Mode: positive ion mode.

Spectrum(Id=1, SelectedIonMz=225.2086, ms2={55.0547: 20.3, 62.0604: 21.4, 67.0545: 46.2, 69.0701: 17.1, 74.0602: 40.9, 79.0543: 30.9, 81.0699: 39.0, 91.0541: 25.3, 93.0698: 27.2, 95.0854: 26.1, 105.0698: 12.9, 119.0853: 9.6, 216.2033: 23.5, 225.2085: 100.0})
Formula: undetermined. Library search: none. tR 4.7 min.

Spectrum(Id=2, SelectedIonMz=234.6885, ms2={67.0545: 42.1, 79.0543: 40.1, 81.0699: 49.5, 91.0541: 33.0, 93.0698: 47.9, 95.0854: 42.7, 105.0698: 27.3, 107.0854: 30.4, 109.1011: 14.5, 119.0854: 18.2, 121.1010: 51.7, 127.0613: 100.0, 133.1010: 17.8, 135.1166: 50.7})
Formula: undetermined. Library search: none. tR 4.7 min.

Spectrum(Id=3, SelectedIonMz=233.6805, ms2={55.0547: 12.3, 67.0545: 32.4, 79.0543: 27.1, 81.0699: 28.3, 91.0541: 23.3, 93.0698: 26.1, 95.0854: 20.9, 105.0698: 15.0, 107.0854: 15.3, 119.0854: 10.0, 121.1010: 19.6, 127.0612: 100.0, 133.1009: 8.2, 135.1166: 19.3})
Formula: undetermined. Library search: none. tR 4.7 min.

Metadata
Source given for the study: environmental samples
MS platform: Q Exactive
Method: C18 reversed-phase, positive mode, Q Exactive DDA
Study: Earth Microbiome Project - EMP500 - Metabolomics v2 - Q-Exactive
